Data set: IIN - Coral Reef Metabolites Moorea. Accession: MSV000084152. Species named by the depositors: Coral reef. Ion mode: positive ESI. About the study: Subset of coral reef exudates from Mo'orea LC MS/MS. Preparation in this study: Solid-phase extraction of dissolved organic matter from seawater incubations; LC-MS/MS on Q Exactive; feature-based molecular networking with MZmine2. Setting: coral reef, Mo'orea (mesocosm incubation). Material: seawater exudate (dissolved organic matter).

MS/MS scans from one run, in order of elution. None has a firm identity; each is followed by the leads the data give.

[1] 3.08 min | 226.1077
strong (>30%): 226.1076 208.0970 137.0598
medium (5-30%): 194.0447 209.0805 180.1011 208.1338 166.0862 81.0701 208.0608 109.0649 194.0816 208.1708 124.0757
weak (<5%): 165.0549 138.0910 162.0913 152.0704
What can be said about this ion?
Ion C11H16NO4+, likely [M+H]+ of C11H15NO4; structure open.
Annotated peaks: 226.1076: C11H16NO4+ precursor; 209.0805: C11H13O4+ (NH3 lost); 208.0970: C11H14NO3+ (H2O lost); 194.0816: C10H12NO3+ (CH4O lost); 166.0862: C9H12NO2+ (C2H4O2 lost); 165.0549: C9H9O3+ (C2H7NO lost); 162.0913: C10H12NO+ (CH2O2 + H2O lost); 152.0704: C8H10NO2+ (C3H6O2 lost); 138.0910: C8H12NO+ (C3H4O3 lost); 137.0598: C8H9O2+ (C3H7NO2 lost); 124.0757: C7H10NO+ (C4H6O3 lost); 109.0649: C7H9O+ (C4H7NO3 lost); 81.0701: C6H9+ (C5H7NO4 lost)

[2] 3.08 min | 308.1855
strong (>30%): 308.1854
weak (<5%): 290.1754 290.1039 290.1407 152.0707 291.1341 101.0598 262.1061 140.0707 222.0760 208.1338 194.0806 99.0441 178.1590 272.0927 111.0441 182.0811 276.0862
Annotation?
Ion formula probably C17H26NO4+.
Annotated peaks: 308.1854: C17H26NO4+ precursor; 290.1754: C17H24NO3+ (H2O lost); 222.0760: C11H12NO4+ (C6H14 lost); 208.1338: C12H18NO2+ (C5H8O2 lost); 194.0806: C10H12NO3+ (C7H14O lost); 182.0811: C9H12NO3+ (C8H14O lost); 178.1590: C12H20N+ (C5H6O4 lost); 152.0707: C8H10NO2+ (C9H16O2 lost); 140.0707: C7H10NO2+ (C10H16O2 lost); 111.0441: C6H7O2+ (C11H19NO2 lost); 101.0598: C5H9O2+; 99.0441: C5H7O2+

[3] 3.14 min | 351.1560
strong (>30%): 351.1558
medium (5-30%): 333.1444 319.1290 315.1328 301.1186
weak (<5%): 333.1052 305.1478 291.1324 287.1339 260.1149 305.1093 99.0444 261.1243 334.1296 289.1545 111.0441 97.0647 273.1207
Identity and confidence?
Ion formula probably C17H23N2O6+.
Annotated peaks: 351.1558: C17H23N2O6+ precursor; 334.1296: C17H20NO6+ (NH3 lost); 333.1444: C17H21N2O5+ (H2O lost); 319.1290: C16H19N2O5+ (CH4O lost); 301.1186: C16H17N2O4+ (CH6O2 lost); 289.1545: C16H21N2O3+ (CH2O3 lost); 261.1243: C14H17N2O3+ (C3H6O3 lost); 260.1149: C14H16N2O3+•; 111.0441: C6H7O2+; 99.0444: C5H7O2+; 97.0647: C6H9O+

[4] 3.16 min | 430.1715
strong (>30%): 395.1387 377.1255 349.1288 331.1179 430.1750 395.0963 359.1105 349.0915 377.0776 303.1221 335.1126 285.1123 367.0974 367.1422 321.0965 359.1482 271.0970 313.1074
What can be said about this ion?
Unknown.

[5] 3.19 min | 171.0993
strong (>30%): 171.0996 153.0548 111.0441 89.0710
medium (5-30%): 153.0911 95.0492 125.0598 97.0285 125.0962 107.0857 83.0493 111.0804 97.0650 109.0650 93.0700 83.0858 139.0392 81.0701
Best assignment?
Ion formula C7H16NaO3+; adduct and structure open. Another ion of the same compound would help confirm this.

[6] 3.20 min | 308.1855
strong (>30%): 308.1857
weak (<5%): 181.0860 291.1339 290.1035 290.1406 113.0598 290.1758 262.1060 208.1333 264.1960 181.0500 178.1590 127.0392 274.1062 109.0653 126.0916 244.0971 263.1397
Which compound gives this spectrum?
Likely metal adduct ion.

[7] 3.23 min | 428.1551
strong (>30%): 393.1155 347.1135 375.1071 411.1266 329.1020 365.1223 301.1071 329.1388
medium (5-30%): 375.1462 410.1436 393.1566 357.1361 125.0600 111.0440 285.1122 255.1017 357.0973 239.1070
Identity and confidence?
Ion formula C19H26NO10+; adduct and structure open.
Annotated peaks: 410.1436: C19H24NO9+ (H2O lost); 375.1071: C19H19O8+ (2 H2O + NH3 lost); 365.1223: C18H21O8+ (CH5NO2 lost); 357.0973: C19H17O7+ (H9NO3 lost); 347.1135: C18H19O7+ (CH7NO3 lost); 329.1020: C18H17O6+ (CH9NO4 lost); 301.1071: C17H17O5+ (C2H9NO5 lost); 285.1122: C17H17O4+ (C2H9NO6 lost); 255.1017: C16H15O3+ (C3H11NO7 lost); 239.1070: C16H15O2+ (C3H11NO8 lost); 125.0600: C7H9O2+; 111.0440: C6H7O2+

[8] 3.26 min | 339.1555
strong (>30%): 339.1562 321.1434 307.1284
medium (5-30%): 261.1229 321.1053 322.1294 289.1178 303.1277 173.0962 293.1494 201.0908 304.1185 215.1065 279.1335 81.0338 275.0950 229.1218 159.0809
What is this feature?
Ion formula C16H23N2O6+; adduct and structure open.
Annotated peaks: 339.1562: C16H23N2O6+ precursor; 322.1294: C16H20NO6+ (NH3 lost); 307.1284: C15H19N2O5+ (CH4O lost); 304.1185: C16H18NO5+ (H2O + NH3 lost); 293.1494: C15H21N2O4+ (CH2O2 lost); 289.1178: C15H17N2O4+ (CH6O2 lost); 279.1335: C14H19N2O4+ (C2H4O2 lost); 261.1229: C14H17N2O3+ (C2H6O3 lost); 229.1218: C15H17O2+ (CH6N2O4 lost); 215.1065: C14H15O2+ (C2H8N2O4 lost); 201.0908: C13H13O2+ (C3H10N2O4 lost); 173.0962: C12H13O+ (C4H10N2O5 lost); 159.0809: C11H11O+ (C5H12N2O5 lost); 81.0338: C5H5O+
Chance of each structure for C16H22N2O6 [M+H]+: Pyriferine b, C=C1CCC(OC)C(=O)C1=C(O)C1(C)NC(=O)CCC(N)C(=O)O1, p=11%; none of these, p=89%

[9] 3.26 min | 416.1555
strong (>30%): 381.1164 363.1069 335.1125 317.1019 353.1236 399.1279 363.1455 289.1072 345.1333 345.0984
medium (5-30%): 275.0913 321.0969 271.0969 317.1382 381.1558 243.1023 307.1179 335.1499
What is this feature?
Ion C18H26NO10+, likely [M+NH4]+ of C18H22O10; structure open.
Annotated peaks: 399.1279: C18H23O10+ (NH3 lost); 363.1069: C18H19O8+ (2 H2O + NH3 lost); 353.1236: C17H21O8+ (CH5NO2 lost); 345.0984: C18H17O7+ (H9NO3 lost); 335.1125: C17H19O7+ (CH7NO3 lost); 321.0969: C16H17O7+ (C2H9NO3 lost); 317.1019: C17H17O6+ (CH9NO4 lost); 307.1179: C16H19O6+ (C2H7NO4 lost); 289.1072: C16H17O5+ (C2H9NO5 lost); 275.0913: C15H15O5+ (C3H11NO5 lost); 271.0969: C16H15O4+ (C2H11NO6 lost); 243.1023: C15H15O3+ (C3H11NO7 lost)

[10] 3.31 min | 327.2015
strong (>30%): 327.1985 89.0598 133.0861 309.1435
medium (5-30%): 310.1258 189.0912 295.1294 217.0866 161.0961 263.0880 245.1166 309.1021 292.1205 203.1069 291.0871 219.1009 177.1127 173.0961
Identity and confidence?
Small ions: 133.0861 C6H13O3+, 89.0598 C4H9O2+. Commonly read as 133.0861 (polyethylene glycol unit), 89.0598 (polyethylene glycol unit), though other structures fit.

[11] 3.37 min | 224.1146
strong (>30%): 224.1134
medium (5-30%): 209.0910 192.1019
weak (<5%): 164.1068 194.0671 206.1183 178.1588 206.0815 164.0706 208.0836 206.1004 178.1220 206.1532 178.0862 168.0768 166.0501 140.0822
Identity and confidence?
Ion C9H14N5O2+, likely [M+H]+ of C9H13N5O2; structure open.
Annotated peaks: 224.1134: C9H14N5O2+ precursor; 209.0910: C8H11N5O2+•; 208.0836: C8H10N5O2+ (CH4 lost); 194.0671: C7H8N5O2+ (C2H6 lost); 168.0768: C7H10N3O2+ (C2H4N2 lost); 164.1068: C8H12N4+•

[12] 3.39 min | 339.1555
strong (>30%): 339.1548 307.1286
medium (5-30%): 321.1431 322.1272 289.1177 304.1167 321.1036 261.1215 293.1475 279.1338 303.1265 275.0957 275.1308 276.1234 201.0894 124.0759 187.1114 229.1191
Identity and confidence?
Ion formula C16H23N2O6+; adduct and structure open. A better scan would help confirm this.

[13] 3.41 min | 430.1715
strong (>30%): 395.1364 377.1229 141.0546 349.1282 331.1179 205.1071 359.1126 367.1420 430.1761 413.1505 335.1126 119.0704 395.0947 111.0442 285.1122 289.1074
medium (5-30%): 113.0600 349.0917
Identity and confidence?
Ion C19H28NO10+, likely [M+NH4]+ of C19H24O10; structure open.
Annotated peaks: 430.1761: C19H28NO10+ precursor; 377.1229: C19H21O8+ (2 H2O + NH3 lost); 359.1126: C19H19O7+ (H9NO3 lost); 349.1282: C18H21O7+ (CH7NO3 lost); 349.0917: C17H17O8+ (C2H11NO2 lost); 335.1126: C17H19O7+ (C2H9NO3 lost); 331.1179: C18H19O6+ (CH9NO4 lost); 289.1074: C16H17O5+ (C3H11NO5 lost); 285.1122: C17H17O4+ (C2H11NO6 lost); 205.1071: C9H17O5+; 141.0546: C7H9O3+; 119.0704: C5H11O3+; 113.0600: C6H9O2+; 111.0442: C6H7O2+

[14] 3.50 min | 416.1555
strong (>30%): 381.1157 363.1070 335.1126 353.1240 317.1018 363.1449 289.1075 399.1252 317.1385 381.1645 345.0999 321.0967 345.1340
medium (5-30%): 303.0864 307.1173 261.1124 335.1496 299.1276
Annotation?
Ion C18H26NO10+, likely [M+NH4]+ of C18H22O10; structure open.
Annotated peaks: 363.1070: C18H19O8+ (2 H2O + NH3 lost); 353.1240: C17H21O8+ (CH5NO2 lost); 335.1126: C17H19O7+ (CH7NO3 lost); 321.0967: C16H17O7+ (C2H9NO3 lost); 317.1018: C17H17O6+ (CH9NO4 lost); 307.1173: C16H19O6+ (C2H7NO4 lost); 303.0864: C16H15O6+ (C2H11NO4 lost); 289.1075: C16H17O5+ (C2H9NO5 lost); 261.1124: C15H17O4+ (C3H9NO6 lost)

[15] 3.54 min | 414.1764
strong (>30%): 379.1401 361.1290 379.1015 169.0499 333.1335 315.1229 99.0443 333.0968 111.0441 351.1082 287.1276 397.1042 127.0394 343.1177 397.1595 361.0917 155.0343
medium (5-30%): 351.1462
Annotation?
Neutral losses: H2O + NH3 to 379.1401. Small ions: 169.0499 C8H9O4+, 155.0343 C7H7O4+, 127.0394 C6H7O3+, 111.0441 C6H7O2+, 99.0443 C5H7O2+.

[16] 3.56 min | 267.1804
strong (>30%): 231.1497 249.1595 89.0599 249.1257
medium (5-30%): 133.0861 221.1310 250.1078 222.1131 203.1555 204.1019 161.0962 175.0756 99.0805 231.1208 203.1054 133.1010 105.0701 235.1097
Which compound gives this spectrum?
Ion C12H27O6+, likely [M+H]+ of C12H26O6; structure open.

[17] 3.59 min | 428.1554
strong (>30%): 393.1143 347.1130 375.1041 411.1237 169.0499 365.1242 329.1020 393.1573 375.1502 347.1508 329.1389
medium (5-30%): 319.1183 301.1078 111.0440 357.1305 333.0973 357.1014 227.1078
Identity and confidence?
Ion C19H26NO10+, likely [M+NH4]+ of C19H22O10; structure open.
Annotated peaks: 365.1242: C18H21O8+ (CH5NO2 lost); 347.1130: C18H19O7+ (CH7NO3 lost); 333.0973: C17H17O7+ (C2H9NO3 lost); 329.1020: C18H17O6+ (CH9NO4 lost); 319.1183: C17H19O6+ (C2H7NO4 lost); 301.1078: C17H17O5+ (C2H9NO5 lost); 227.1078: C15H15O2+; 169.0499: C8H9O4+; 111.0440: C6H7O2+

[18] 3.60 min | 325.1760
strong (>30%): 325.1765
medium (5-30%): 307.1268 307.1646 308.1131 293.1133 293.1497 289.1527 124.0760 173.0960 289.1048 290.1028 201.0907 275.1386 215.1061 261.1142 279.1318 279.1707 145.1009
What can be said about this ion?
Ion formula probably C16H25N2O5+. A better scan would help confirm this.
Annotated peaks: 325.1765: C16H25N2O5+ precursor; 307.1646: C16H23N2O4+ (H2O lost); 293.1497: C15H21N2O4+ (CH4O lost); 279.1707: C15H23N2O3+ (CH2O2 lost); 275.1386: C15H19N2O3+ (CH6O2 lost); 215.1061: C14H15O2+ (C2H10N2O3 lost); 201.0907: C13H13O2+ (C3H12N2O3 lost); 173.0960: C12H13O+ (C4H12N2O4 lost); 145.1009: C11H13+ (C5H12N2O5 lost); 124.0760: C7H10NO+

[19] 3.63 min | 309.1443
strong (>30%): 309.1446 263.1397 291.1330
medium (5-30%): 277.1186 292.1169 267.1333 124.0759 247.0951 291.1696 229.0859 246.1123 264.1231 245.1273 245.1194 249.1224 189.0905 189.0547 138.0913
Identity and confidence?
Ion C15H21N2O5+, likely [M+H]+ of C15H20N2O5; structure open.
Annotated peaks: 309.1446: C15H21N2O5+ precursor; 277.1186: C14H17N2O4+ (CH4O lost); 267.1333: C13H19N2O4+ (C2H2O lost); 264.1231: C14H18NO4+ (CH3NO lost); 263.1397: C14H19N2O3+ (CH2O2 lost); 246.1123: C14H16NO3+ (CH5NO2 lost); 229.0859: C14H13O3+ (CH8N2O2 lost); 189.0905: C12H13O2+ (C3H8N2O3 lost); 189.0547: C11H9O3+ (C4H12N2O2 lost); 138.0913: C8H12NO+ (C7H9NO4 lost); 124.0759: C7H10NO+ (C8H11NO4 lost)

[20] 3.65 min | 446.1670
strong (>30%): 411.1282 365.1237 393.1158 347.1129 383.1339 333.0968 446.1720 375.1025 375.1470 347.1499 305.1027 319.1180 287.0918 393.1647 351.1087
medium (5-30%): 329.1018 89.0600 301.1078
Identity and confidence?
Ion formula probably C19H28NO11+.
Annotated peaks: 411.1282: C19H23O10+ (H2O + NH3 lost); 393.1647: C16H27NO10+•; 383.1339: C18H23O9+ (CH5NO2 lost); 365.1237: C18H21O8+ (CH7NO3 lost); 351.1087: C17H19O8+ (C2H9NO3 lost); 347.1129: C18H19O7+ (CH9NO4 lost); 333.0968: C17H17O7+ (C2H11NO4 lost); 329.1018: C18H17O6+ (CH11NO5 lost); 319.1180: C17H19O6+ (C2H9NO5 lost); 305.1027: C16H17O6+ (C3H11NO5 lost); 301.1078: C17H17O5+ (C2H11NO6 lost); 287.0918: C16H15O5+ (C3H13NO6 lost); 89.0600: C4H9O2+

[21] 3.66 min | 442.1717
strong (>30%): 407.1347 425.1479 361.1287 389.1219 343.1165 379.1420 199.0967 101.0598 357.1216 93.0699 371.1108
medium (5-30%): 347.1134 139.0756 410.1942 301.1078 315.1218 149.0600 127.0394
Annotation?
Ion formula probably C20H28NO10+.
Annotated peaks: 407.1347: C20H23O9+ (H2O + NH3 lost); 361.1287: C19H21O7+ (CH7NO3 lost); 357.1216: C19H19NO6+•; 347.1134: C18H19O7+ (C2H9NO3 lost); 301.1078: C17H17O5+ (C3H11NO5 lost); 199.0967: C10H15O4+; 149.0600: C9H9O2+; 139.0756: C8H11O2+; 127.0394: C6H7O3+; 101.0598: C5H9O2+; 93.0699: C7H9+

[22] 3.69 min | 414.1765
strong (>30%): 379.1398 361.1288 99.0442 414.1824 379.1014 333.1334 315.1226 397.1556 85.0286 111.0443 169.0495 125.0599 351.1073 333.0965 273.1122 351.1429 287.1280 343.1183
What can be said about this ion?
Tentative formulas, best first: C19H28NO9+ (score 0.77, explains 84%). If right, neutral C19H24O9, [M+NH4]+. If C19H28NO9+: main product ions: 379.1398 C19H23O8+, 361.1288 C19H21O7+, 351.1073 C17H19O8+, 343.1183 C19H19O6+, 333.1334 C18H21O6+, 333.0965 C17H17O7+, 315.1226 C18H19O5+, 287.1280 C17H19O4+, 273.1122 C16H17O4+, 169.0495 C8H9O4+, 125.0599 C7H9O2+, 111.0443 C6H7O2+, 99.0442 C5H7O2+, 85.0286 C4H5O2+. Neutral losses: H2O + NH3 to 379.1398.

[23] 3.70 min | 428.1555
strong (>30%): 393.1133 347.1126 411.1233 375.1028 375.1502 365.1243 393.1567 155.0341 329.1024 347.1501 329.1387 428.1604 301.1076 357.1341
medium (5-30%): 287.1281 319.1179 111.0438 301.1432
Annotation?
Ion C19H26NO10+, likely [M+NH4]+ of C19H22O10; structure open.
Annotated peaks: 428.1604: C19H26NO10+ precursor; 365.1243: C18H21O8+ (CH5NO2 lost); 347.1126: C18H19O7+ (CH7NO3 lost); 329.1024: C18H17O6+ (CH9NO4 lost); 319.1179: C17H19O6+ (C2H7NO4 lost); 301.1432: C18H21O4+ (CH5NO6 lost); 301.1076: C17H17O5+ (C2H9NO5 lost); 287.1281: C17H19O4+ (C2H7NO6 lost); 155.0341: C7H7O4+; 111.0438: C6H7O2+

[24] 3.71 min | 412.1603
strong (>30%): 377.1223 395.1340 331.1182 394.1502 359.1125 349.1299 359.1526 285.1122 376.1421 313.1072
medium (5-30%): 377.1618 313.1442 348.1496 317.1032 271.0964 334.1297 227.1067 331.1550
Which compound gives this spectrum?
Tentative formulas, best first: C19H26NO9+ (score 0.87, explains 73%). If C19H26NO9+: main product ions: 395.1340 C19H23O9+, 394.1502 C19H24NO8+, 377.1223 C19H21O8+, 359.1125 C19H19O7+, 349.1299 C18H21O7+, 334.1297 C17H20NO6+, 331.1182 C18H19O6+, 317.1032 C17H17O6+, 313.1072 C18H17O5+, 285.1122 C17H17O4+, 271.0964 C16H15O4+, 227.1067 C15H15O2+. Neutral losses: NH3 to 395.1340, H2O to 394.1502, H2O + NH3 to 377.1223.

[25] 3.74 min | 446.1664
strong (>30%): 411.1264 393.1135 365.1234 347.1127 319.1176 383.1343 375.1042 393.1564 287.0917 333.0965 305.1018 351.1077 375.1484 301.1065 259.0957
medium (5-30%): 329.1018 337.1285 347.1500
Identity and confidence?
Ion formula probably C19H28NO11+.
Annotated peaks: 383.1343: C18H23O9+ (CH5NO2 lost); 365.1234: C18H21O8+ (CH7NO3 lost); 351.1077: C17H19O8+ (C2H9NO3 lost); 347.1127: C18H19O7+ (CH9NO4 lost); 337.1285: C17H21O7+ (C2H7NO4 lost); 333.0965: C17H17O7+ (C2H11NO4 lost); 329.1018: C18H17O6+ (CH11NO5 lost); 319.1176: C17H19O6+ (C2H9NO5 lost); 305.1018: C16H17O6+ (C3H11NO5 lost); 301.1065: C17H17O5+ (C2H11NO6 lost); 287.0917: C16H15O5+ (C3H13NO6 lost)
